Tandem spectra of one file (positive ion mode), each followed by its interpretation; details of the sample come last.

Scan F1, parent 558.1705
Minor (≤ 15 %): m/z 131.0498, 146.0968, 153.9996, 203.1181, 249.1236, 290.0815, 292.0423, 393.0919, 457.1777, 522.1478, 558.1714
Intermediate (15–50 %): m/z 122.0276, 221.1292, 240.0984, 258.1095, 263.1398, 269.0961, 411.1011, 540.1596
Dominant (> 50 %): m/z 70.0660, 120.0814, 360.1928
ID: Precursor loses H2O to 540.1596. Best ion formula, uncertain: C22H32N5O8S2+. Retention time: 342 s.

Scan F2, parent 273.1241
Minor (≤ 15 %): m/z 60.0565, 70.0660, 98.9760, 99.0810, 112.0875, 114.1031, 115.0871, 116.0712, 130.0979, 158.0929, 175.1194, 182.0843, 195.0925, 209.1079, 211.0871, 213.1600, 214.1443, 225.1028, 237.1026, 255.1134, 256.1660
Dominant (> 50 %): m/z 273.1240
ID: Precursor loses H2O to 255.1134, 2 H2O to 237.1026, CH2O2 + H2O to 209.1079. C15H17N2O3+; most likely C15H16N2O3 as [M+H]+. No structure assigned. Retention time: 343 s.
Structure candidates for C15H16N2O3 [M+H]+, most likely first: 4-(9H-Pyrido[3,4-b]indol-1-yl)-1,2,4-butanetriol, OCC(O)CC(O)c1nccc2c1[nH]c1ccccc12 (10%); OCC(O)C(O)Cc1nccc2c1[nH]c1ccccc12 (in silico) (3%); none of these (87%)

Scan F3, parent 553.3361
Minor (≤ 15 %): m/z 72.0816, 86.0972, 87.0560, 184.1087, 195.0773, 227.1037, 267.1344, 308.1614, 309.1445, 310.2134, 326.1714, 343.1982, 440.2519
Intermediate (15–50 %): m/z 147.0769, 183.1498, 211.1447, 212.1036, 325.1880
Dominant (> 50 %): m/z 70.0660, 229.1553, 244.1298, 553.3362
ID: Tentatively CC(C)CC(N)C(=O)N1CCCC1C(=O)NC(C(=O)N1CCCC1C(=O)NC(CCC(N)=O)C(=O)O)C(C)C or a related isomer (C26H44N6O7, [M+H]+). Retention time: 343 s.
Structure candidates for C26H44N6O7 [M+H]+, most likely first: CC(C)CC(N)C(=O)N1CCCC1C(=O)NC(C(=O)N1CCCC1C(=O)NC(CCC(N)=O)C(=O)O)C(C)C (32%); none of these (68%)

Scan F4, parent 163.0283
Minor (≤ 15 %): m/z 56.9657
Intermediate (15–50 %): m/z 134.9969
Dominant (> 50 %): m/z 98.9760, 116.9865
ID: Likely inorganic or metal-containing ion. Retention time: 343 s.

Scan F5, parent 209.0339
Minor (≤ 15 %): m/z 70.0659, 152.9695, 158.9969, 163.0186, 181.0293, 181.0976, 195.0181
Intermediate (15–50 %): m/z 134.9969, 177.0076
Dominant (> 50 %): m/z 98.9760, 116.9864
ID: Reads as calcium adduct ion (CaC5H13O6+). Retention time: 344 s.

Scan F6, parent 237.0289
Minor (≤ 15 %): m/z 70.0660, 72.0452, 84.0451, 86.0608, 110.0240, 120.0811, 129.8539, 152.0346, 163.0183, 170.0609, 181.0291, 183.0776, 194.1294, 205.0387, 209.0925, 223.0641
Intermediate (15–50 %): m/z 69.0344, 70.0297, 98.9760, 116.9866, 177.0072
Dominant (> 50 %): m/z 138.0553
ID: Likely siloxane background ion. A better scan would help confirm this. Retention time: 344 s.

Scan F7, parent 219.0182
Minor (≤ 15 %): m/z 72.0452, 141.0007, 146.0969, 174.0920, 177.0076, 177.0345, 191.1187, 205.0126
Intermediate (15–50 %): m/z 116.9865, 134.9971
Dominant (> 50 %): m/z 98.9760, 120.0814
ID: Precursor loses C2H2O to 177.0076. Retention time: 345 s.

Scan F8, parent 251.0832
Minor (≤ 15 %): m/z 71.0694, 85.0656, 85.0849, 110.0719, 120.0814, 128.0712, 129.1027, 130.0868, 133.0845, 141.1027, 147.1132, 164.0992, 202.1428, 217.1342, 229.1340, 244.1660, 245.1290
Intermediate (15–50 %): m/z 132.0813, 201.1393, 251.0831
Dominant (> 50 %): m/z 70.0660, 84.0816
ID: C10H16N2NaO2S+; most likely C10H16N2O2S as [M+Na]+. No structure assigned. Another ion of the same compound would help confirm this. Retention time: 345 s.

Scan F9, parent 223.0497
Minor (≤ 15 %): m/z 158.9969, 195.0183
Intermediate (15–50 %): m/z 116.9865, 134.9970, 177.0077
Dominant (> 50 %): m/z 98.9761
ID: Reads as calcium adduct ion (CaC6H15O6+). Retention time: 346 s.

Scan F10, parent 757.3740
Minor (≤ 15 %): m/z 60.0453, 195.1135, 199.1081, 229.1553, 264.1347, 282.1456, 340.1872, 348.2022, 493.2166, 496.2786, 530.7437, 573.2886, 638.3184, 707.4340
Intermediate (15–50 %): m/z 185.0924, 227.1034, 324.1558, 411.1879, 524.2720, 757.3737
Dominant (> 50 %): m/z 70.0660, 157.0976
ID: C32H53N8O13+; most likely C32H52N8O13 as [M+H]+. No structure assigned. Retention time: 348 s.

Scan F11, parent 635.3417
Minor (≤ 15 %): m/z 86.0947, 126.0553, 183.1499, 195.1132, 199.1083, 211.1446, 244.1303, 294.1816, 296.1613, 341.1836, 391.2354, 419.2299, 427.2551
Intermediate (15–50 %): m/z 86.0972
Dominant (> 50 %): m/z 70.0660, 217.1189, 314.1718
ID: C30H47N6O9+; most likely C30H46N6O9 as [M+H]+. No structure assigned. Retention time: 348 s.
Structure candidates for C30H46N6O9 [M+H]+, most likely first: CC(C)CC(NC(=O)C1CCCN1C(=O)C1CCC(=O)N1)C(=O)N1CCCC1C(=O)N1CCCC1C(=O)NC(C(=O)O)C(C)O (in silico) (12%); none of these (88%)

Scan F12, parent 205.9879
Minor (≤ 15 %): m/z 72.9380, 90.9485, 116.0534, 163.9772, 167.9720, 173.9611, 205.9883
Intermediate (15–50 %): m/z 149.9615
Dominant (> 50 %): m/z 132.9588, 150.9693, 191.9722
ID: Likely inorganic or metal-containing ion. Retention time: 350 s.

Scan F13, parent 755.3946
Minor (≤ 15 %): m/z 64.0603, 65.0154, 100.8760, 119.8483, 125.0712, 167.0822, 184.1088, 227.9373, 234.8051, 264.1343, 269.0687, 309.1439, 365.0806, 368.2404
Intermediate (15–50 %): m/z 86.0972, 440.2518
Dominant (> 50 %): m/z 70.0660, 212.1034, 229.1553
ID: C33H55N8O12+; most likely C33H54N8O12 as [M+H]+. No structure assigned. Retention time: 350 s.

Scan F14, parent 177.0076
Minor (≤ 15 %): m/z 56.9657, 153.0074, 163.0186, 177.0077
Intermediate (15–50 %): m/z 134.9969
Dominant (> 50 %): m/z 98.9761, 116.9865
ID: Reads as calcium adduct ion (CaC4H9O5+). Retention time: 351 s.

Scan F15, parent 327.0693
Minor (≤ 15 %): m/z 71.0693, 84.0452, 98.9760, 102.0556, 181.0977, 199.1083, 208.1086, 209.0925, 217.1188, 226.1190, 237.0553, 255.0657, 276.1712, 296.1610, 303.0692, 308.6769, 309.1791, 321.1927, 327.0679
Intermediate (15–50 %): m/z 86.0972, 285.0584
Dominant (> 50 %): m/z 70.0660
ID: Precursor loses C2H2O to 285.0584. By mass alone: 86.0972 C5H12N+. Often a marker: 86.0972 (leucine or isoleucine immonium); isomers are possible. Retention time: 352 s.

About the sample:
Organism: Pseudomonas putida
Acquired on: Q Exactive
Preparation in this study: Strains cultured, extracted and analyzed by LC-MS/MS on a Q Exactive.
Sample metadata: strain: NA-1
Title: Tiny Earth JGI strains Batch 1
Keywords: Tiny Earth, JGI, Antibiotic Discovery
